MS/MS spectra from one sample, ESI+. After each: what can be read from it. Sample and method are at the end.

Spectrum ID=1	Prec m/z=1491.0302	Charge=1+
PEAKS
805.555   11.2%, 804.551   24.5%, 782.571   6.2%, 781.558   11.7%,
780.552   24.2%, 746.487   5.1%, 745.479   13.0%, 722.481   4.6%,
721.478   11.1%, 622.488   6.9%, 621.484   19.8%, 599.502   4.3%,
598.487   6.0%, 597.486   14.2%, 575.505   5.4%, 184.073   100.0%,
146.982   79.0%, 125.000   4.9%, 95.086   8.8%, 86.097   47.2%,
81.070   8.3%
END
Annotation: Fragments with one fitting formula: 95.086 C7H11+, 86.097 C5H12N+, 81.070 C6H9+. Eluted at 5.5 min.

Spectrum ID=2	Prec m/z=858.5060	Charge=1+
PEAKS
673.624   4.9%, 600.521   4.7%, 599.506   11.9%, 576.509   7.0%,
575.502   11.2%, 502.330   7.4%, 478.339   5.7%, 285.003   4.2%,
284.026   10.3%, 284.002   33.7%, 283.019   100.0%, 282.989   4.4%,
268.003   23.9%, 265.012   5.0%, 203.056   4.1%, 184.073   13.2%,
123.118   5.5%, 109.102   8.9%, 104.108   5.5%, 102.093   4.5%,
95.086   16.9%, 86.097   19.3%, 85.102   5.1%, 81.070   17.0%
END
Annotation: Fragments with one fitting formula: 109.102 C8H13+, 95.086 C7H11+, 86.097 C5H12N+, 85.102 C6H13+, 81.070 C6H9+. Eluted at 5.6 min.

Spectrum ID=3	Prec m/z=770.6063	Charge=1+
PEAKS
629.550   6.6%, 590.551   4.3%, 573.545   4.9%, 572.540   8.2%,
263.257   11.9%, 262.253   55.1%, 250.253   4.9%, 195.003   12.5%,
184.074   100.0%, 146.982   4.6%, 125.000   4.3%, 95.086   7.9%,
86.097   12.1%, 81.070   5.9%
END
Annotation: Fragments with one fitting formula: 95.086 C7H11+, 86.097 C5H12N+, 81.070 C6H9+. Eluted at 5.7 min.

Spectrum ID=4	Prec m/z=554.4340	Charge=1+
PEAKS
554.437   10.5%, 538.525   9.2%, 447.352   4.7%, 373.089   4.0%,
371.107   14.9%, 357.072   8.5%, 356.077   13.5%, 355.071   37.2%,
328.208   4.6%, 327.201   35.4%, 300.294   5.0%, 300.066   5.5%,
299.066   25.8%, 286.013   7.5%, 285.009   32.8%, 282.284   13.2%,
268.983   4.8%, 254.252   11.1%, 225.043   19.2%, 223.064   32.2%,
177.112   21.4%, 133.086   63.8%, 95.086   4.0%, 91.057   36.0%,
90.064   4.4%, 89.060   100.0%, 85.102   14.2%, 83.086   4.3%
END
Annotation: Fragments with one fitting formula: 89.060 C4H9O2+, 85.102 C6H13+. Commonly read as 89.060 (polyethylene glycol unit), though other structures fit. Eluted at 5.7 min.

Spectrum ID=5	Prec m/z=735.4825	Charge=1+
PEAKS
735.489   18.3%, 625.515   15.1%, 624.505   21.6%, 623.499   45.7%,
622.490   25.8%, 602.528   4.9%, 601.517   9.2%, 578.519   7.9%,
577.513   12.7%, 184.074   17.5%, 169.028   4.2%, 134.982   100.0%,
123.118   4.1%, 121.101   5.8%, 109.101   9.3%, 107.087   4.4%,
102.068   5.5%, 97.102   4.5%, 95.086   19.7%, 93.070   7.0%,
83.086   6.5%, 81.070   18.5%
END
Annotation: Fragments with one fitting formula: 121.101 C9H13+, 109.101 C8H13+, 95.086 C7H11+, 93.070 C7H9+, 83.086 C6H11+, 81.070 C6H9+. Eluted at 5.7 min.

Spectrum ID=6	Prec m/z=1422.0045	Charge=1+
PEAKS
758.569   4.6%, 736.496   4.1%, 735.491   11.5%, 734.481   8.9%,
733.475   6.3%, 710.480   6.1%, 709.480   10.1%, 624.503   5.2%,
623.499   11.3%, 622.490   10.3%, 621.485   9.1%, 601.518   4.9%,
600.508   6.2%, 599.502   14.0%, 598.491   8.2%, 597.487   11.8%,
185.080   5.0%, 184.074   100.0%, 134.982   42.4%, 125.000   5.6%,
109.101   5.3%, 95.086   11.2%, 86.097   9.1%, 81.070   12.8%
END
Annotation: Fragments with one fitting formula: 109.101 C8H13+, 95.086 C7H11+, 86.097 C5H12N+, 81.070 C6H9+. Eluted at 5.7 min.

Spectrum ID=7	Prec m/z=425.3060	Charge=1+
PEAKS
207.103   7.0%, 191.072   5.6%, 189.166   4.5%, 181.087   6.4%,
168.075   5.9%, 167.070   100.0% (C9H11O3+), 151.077   4.7%, 149.135   14.5%,
141.056   5.8% (C7H9O3+), 137.134   13.7%, 135.118   12.2%, 123.118   13.8% (C9H15+),
121.101   21.3% (C9H13+), 119.087   4.5% (C9H11+), 110.106   7.1%, 109.101   32.3% (C8H13+),
107.087   15.8%, 97.102   5.0% (C7H13+), 96.090   4.1%, 95.086   51.9% (C7H11+),
93.071   17.3% (C7H9+), 91.929   4.0%, 82.074   5.1%, 81.070   96.2% (C6H9+),
79.055   4.9% (C6H7+)
END
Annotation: Ion C28H41O3+, likely [M+H]+ of C28H40O3; structure open. (p = 0.89). Eluted at 6.0 min.
Candidates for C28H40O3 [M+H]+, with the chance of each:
- COC1=CC(=O)C(C)=C(CC=C(C)CCC=C(C)CCC=C(C)CCC=C(C)C)C1=O: 0.45
- COC1=CC(=O)C(CC=C(C)CCC=C(C)CCC=C(C)CCC=C(C)C)=C(C)C1=O (in silico): 0.03
- not listed: 0.52

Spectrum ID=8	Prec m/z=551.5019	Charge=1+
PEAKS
551.503   100.0% (C35H67O4+ (precursor)), 454.422   4.4%, 310.313   7.5%, 299.308   5.6%,
297.303   5.8%, 296.299   29.6%, 296.267   6.9%, 295.315   9.1%,
283.283   6.1%, 282.278   45.3%, 281.298   8.1%, 268.266   5.7%,
239.240   21.9%, 228.906   3.7%, 123.118   8.1% (C9H15+), 109.101   35.3% (C8H13+),
97.102   24.3% (C7H13+), 95.086   57.9% (C7H11+), 85.101   29.3% (C6H13+), 83.086   22.2% (C6H11+),
81.070   44.5% (C6H9+), 79.055   3.8% (C6H7+)
END
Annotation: Ion formula C35H67O4+; adduct and structure open. (p = 1.00). Eluted at 6.0 min.

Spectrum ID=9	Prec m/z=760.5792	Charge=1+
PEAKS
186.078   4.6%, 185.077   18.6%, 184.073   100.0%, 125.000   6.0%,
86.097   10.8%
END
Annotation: Likely the lipid PC 34:2 (C42H80NO8P, [M+H]+). The selected precursor is its M+2 isotope peak. (p = 0.78). Eluted at 6.1 min.

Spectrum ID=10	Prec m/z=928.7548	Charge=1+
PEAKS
631.494   8.1% (C39H67O6+), 630.494   20.7% (C35H68NO8+), 613.483   32.5% (C39H65O5+), 600.508   34.6% (C39H68O4+•),
599.503   45.7% (C39H67O4+), 532.415   18.4% (C33H56O5+•), 531.405   37.4% (C33H55O5+), 491.382   19.0%,
337.280   7.0%, 294.218   22.2% (C18H30O3+•), 293.210   42.3% (C18H29O3+), 277.221   23.2%,
275.204   7.0%, 263.241   7.2%, 184.076   16.2% (C12H10NO+), 175.150   7.0%,
161.134   13.9%, 149.134   10.7% (C11H17+), 147.119   15.9%, 135.119   22.1%,
133.103   23.1%, 125.097   7.4%, 123.118   19.0%, 121.102   19.9%,
119.087   17.5%, 109.102   34.9%, 107.087   26.5%, 105.071   19.1%,
99.081   9.3% (C6H11O+), 97.102   15.4% (C7H13+), 95.086   62.7% (C7H11+), 93.070   29.6% (C7H9+),
91.055   20.2% (C7H7+), 83.086   16.5% (C6H11+), 81.070   100.0% (C6H9+), 79.055   23.1% (C6H7+)
END
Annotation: Best ion formula, uncertain: C57H102NO8+. (p = 0.88). Eluted at 6.2 min.

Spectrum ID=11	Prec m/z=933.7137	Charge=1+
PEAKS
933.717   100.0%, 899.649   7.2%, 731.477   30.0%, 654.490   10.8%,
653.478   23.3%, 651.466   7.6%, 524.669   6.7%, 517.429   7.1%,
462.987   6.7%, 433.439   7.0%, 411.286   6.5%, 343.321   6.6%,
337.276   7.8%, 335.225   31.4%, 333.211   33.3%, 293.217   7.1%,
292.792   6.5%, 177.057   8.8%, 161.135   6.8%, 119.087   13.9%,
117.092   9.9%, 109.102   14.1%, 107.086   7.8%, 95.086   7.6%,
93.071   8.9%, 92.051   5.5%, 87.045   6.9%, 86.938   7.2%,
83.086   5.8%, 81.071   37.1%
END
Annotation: Best ion formula, uncertain: C57H98NaO8+. This scan alone may not settle the call. Eluted at 6.4 min.

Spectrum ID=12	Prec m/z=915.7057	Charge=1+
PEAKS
915.707   100.0% (C57H96NaO7+ (precursor)), 780.565   7.1%, 681.458   2.1%, 637.480   26.8%,
636.465   15.7%, 635.465   33.9%, 621.502   7.3% (C43H66NaO+), 599.508   3.5%,
597.495   2.7%, 447.350   2.1%, 319.227   5.5% (C20H31O3+), 318.218   7.1%,
317.209   48.7% (C18H30NaO3+), 311.113   12.8% (C15H19O7+), 293.106   3.5%, 277.218   2.2% (C18H29O2+),
161.134   2.2%, 151.114   2.6%, 146.984   7.0%, 135.119   6.9%,
131.086   2.5% (C10H11+), 121.102   2.7%, 119.087   3.2%, 117.092   3.9%,
111.082   2.3%, 109.102   7.7%, 107.087   7.2%, 105.071   3.5%,
95.086   19.9% (C7H11+), 93.070   13.3% (C7H9+), 91.055   5.9% (C7H7+), 89.061   3.3%,
83.086   2.1% (C6H11+), 81.070   24.2% (C6H9+), 79.055   7.9% (C6H7+)
END
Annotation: Best ion formula, uncertain: C57H96NaO7+. Eluted at 6.4 min.

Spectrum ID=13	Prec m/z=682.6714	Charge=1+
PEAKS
666.642   40.1% (C42H84NO4+), 665.663   35.8%, 664.661   66.6% (C43H86NO3+), 648.648   12.1%,
646.658   4.9%, 616.511   13.5%, 615.497   36.9%, 525.357   4.2%,
505.343   4.1%, 382.407   15.9% (C25H52NO+), 318.305   12.0%, 301.296   4.3%,
300.289   47.8% (C18H38NO2+), 283.287   13.4%, 282.279   100.0% (C18H36NO+), 265.256   13.5%,
264.268   62.1% (C18H34N+), 252.270   6.2% (C17H34N+), 177.113   6.3%, 168.109   4.7%,
146.096   9.1% (C10H12N+), 133.087   4.5%, 124.081   16.3%, 123.118   4.0%,
117.092   14.6%, 109.102   13.0%, 102.068   18.0%, 97.102   7.3% (C7H13+),
95.086   18.9% (C7H11+), 90.978   4.3%, 89.061   12.1%, 87.045   10.7% (C4H7O2+),
85.102   7.2% (C6H13+), 83.087   13.4% (C6H11+), 81.071   14.8% (C6H9+), 80.055   5.2%
END
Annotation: Ion C43H88NO4+, likely [M+H]+ of C43H87NO4; structure open. Likely class: Sphingolipids. (p = 0.96). Eluted at 6.6 min.

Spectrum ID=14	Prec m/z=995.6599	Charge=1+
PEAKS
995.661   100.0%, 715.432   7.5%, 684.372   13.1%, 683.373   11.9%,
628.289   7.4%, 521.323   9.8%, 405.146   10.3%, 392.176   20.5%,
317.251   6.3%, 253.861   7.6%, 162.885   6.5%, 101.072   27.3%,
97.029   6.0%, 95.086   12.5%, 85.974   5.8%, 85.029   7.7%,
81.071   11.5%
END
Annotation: Fragments with one fitting formula: 101.072 C4H9N2O+, 97.029 C5H5O2+, 95.086 C7H11+, 85.029 C4H5O2+, 81.071 C6H9+. Eluted at 6.6 min.

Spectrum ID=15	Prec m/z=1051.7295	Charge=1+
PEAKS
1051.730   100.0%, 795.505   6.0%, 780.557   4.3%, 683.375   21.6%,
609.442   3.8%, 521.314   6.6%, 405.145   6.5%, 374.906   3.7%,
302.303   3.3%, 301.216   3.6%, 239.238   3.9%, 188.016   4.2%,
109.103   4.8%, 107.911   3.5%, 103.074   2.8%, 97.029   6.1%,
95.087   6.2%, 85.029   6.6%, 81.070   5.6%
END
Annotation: Fragments with one fitting formula: 97.029 C5H5O2+, 95.087 C7H11+, 85.029 C4H5O2+, 81.070 C6H9+. Eluted at 6.9 min.

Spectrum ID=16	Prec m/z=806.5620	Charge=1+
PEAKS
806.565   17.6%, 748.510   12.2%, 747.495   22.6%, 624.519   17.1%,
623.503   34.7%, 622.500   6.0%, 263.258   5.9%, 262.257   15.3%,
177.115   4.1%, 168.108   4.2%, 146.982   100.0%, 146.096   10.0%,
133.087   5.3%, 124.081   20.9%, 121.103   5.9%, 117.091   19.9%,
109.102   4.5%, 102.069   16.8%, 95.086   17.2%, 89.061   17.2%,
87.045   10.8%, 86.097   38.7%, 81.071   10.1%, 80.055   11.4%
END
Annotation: Fragments with one fitting formula: 146.096 C10H12N+, 95.086 C7H11+, 89.061 C4H9O2+, 86.097 C5H12N+, 81.071 C6H9+. Commonly read as 89.061 (polyethylene glycol unit), 86.097 (leucine or isoleucine immonium), though other structures fit. Eluted at 7.0 min.

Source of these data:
Organism: Zea mays with Bacillus subtilis
Instrument: Q-Exactive
Preparation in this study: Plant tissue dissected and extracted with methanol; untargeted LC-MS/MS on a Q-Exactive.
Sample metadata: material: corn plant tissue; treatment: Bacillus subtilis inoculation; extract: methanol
Study: Corn-Bacillus Interaction V
